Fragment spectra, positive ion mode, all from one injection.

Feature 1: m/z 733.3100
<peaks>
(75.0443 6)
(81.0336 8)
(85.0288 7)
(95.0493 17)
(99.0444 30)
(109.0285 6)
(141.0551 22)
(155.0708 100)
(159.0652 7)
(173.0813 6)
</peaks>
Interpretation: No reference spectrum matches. Formula candidates: C37H49O15+ (96% of fragment height). By mass alone: 155.0708 C8H11O3+, 141.0551 C7H9O3+, 109.0285 C6H5O2+, 99.0444 C5H7O2+, 95.0493 C6H7O+, 85.0288 C4H5O2+, 81.0336 C5H5O+, 75.0443 C3H7O2+. tR 309 s.

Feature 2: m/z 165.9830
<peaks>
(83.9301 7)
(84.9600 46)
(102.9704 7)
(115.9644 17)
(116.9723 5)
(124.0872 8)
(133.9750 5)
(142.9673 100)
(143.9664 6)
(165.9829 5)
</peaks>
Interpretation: Reads as inorganic or metal-containing ion. tR 309 s.

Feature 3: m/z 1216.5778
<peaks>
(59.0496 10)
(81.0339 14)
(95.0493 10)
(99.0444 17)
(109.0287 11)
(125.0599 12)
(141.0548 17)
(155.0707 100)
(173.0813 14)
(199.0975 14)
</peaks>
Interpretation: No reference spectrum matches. No formula scored well. By mass alone: 155.0707 C8H11O3+, 109.0287 C6H5O2+, 99.0444 C5H7O2+, 95.0493 C6H7O+, 81.0339 C5H5O+, 59.0496 C3H7O+. tR 310 s.

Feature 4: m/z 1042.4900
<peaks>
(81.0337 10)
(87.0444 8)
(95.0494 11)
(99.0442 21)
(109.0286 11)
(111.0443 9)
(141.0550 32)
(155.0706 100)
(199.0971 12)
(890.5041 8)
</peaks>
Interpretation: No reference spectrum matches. No formula scored well. By mass alone: 155.0706 C8H11O3+, 141.0550 C7H9O3+, 111.0443 C6H7O2+, 109.0286 C6H5O2+, 99.0442 C5H7O2+, 95.0494 C6H7O+, 87.0444 C4H7O2+, 81.0337 C5H5O+. tR 310 s.

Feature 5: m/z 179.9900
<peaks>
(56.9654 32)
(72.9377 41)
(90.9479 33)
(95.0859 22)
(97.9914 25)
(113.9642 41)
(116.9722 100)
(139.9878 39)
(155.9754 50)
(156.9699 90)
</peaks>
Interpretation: Likely iron adduct ion: FeC4H12O2S+. tR 310 s.

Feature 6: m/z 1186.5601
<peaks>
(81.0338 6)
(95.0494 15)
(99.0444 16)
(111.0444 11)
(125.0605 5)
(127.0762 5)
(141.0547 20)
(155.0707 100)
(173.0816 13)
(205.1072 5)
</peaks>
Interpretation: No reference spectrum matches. No formula scored well. By mass alone: 155.0707 C8H11O3+, 127.0762 C7H11O2+, 111.0444 C6H7O2+, 99.0444 C5H7O2+, 95.0494 C6H7O+, 81.0338 C5H5O+. tR 310 s.

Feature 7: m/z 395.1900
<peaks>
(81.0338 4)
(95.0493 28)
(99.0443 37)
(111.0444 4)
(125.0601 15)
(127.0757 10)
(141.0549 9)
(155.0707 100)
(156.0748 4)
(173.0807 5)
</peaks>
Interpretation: Ion C17H31O10+, likely [M+H]+ of C17H30O10; structure open. tR 311 s.
Peak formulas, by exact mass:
  81.0338 C5H5O+
  95.0493 C6H7O+
  99.0443 C5H7O2+
  111.0444 C6H7O2+
  125.0601 C7H9O2+
  127.0757 C7H11O2+
  141.0549 C7H9O3+
  155.0707 C8H11O3+
  173.0807 C8H13O4+
Ranked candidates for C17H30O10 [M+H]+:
  0.10 COCC1OC(OC2C3COC(O3)C(OC)C2OC)C(OC)C(OC)C1O (in silico)
  0.03 COCC1OC(OC2C3COC(O3)C(O)C2OC)C(OC)C(OC)C1OC (in silico)
  0.03 COCC1OC(OC2C=C(OC)C(O)OC2CO)C(OC)C(OC)C1OC
  0.03 COCC1OC(OC2C3COC(O3)C(OC)C2OC)C(O)C(OC)C1OC (in silico)
  0.81 none of these

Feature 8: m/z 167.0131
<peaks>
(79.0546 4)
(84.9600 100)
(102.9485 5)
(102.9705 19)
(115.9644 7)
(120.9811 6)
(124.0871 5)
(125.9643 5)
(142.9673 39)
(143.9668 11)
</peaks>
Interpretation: Reads as inorganic or metal-containing ion. tR 311 s.

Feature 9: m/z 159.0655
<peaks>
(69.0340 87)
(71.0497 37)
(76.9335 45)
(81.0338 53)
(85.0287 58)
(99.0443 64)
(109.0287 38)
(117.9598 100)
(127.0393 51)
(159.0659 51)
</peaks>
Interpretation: Ion C7H11O4+, likely [M+H]+ of C7H10O4; structure open. tR 311 s.
Peak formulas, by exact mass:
  69.0340 C4H5O+ loss of C3H6O3
  71.0497 C4H7O+ loss of C3H4O3
  81.0338 C5H5O+ loss of C2H6O3
  85.0287 C4H5O2+ loss of C3H6O2
  99.0443 C5H7O2+ loss of C2H4O2
  109.0287 C6H5O2+ loss of CH6O2
  127.0393 C6H7O3+ loss of CH4O
  159.0659 C7H11O4+ (precursor)

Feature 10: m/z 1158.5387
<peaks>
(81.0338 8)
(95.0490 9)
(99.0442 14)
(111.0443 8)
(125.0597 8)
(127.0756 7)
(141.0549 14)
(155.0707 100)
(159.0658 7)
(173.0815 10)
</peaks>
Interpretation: Best ion formula, uncertain: C48H88NO30+. tR 312 s.
Peak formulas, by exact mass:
  81.0338 C5H5O+
  95.0490 C6H7O+
  99.0442 C5H7O2+
  111.0443 C6H7O2+
  125.0597 C7H9O2+
  127.0756 C7H11O2+
  141.0549 C7H9O3+
  155.0707 C8H11O3+
  159.0658 C7H11O4+
  173.0815 C8H13O4+
Ranked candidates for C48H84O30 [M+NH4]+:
  0.30 COCC1OC2OC3C(COC)OC(OC4C(COC)OC(OC5C(COC)OC(OC6C(COC)OC(OC7C(COC)OC(OC1C(O)C2OC)C(OC)C7O)C(OC)C6O)C(OC)C5O)C(OC)C4O)C(OC)C3O
  0.08 COC1C2OC(CO)C(OC3OC(CO)C(OC4OC(CO)C(OC5OC(CO)C(OC6OC(CO)C(OC7OC(CO)C(O2)C(OC)C7OC)C(OC)C6OC)C(OC)C5OC)C(OC)C4OC)C(OC)C3OC)C1OC
  0.62 none of these

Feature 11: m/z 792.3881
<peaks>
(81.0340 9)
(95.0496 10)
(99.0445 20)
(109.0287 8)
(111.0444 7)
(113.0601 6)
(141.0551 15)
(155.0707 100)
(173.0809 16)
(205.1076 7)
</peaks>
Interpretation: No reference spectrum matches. No formula scored well. By mass alone: 155.0707 C8H11O3+, 141.0551 C7H9O3+, 113.0601 C6H9O2+, 111.0444 C6H7O2+, 109.0287 C6H5O2+, 99.0445 C5H7O2+, 95.0496 C6H7O+, 81.0340 C5H5O+. tR 312 s.

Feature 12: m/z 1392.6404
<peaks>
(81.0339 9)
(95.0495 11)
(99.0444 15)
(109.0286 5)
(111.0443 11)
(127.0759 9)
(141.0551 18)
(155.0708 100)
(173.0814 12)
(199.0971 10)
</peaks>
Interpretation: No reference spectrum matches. No formula scored well. By mass alone: 155.0708 C8H11O3+, 141.0551 C7H9O3+, 127.0759 C7H11O2+, 111.0443 C6H7O2+, 99.0444 C5H7O2+, 95.0495 C6H7O+, 81.0339 C5H5O+. tR 312 s.

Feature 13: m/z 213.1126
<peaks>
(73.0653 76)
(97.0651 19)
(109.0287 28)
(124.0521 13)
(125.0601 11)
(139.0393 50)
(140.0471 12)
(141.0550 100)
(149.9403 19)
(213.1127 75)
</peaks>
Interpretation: Ion C11H17O4+, likely [M+H]+ of C11H16O4; structure open. tR 313 s.
Peak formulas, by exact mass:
  73.0653 C4H9O+
  97.0651 C6H9O+
  109.0287 C6H5O2+
  124.0521 C7H8O2+•
  125.0601 C7H9O2+ loss of C4H8O2
  139.0393 C7H7O3+ loss of C4H10O
  140.0471 C7H8O3+•
  141.0550 C7H9O3+ loss of C4H8O
  213.1127 C11H17O4+ (precursor)

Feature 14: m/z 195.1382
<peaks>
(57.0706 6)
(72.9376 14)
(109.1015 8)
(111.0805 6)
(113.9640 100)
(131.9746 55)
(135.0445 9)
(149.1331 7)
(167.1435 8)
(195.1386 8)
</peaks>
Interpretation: Ion C12H19O2+, likely [M+H]+ of C12H18O2; structure open. Some main peaks are unassigned, so the spectrum may be mixed. tR 313 s.

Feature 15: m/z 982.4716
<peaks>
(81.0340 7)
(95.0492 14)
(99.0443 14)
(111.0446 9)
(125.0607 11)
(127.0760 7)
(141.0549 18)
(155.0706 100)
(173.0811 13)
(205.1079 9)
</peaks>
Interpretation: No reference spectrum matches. No formula scored well. By mass alone: 155.0706 C8H11O3+, 141.0549 C7H9O3+, 127.0760 C7H11O2+, 125.0607 C7H9O2+, 111.0446 C6H7O2+, 99.0443 C5H7O2+, 95.0492 C6H7O+, 81.0340 C5H5O+. tR 314 s.

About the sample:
Organism: Homo sapiens
Instrument: Q Exactive
Preparation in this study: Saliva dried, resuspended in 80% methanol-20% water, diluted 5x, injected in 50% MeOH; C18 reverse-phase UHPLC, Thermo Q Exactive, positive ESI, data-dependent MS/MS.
Material: saliva
Extract: 80% methanol
Time: 16:00 h
Dataset: SEED - Saliva Dataset
Tags: saliva, human, SEED
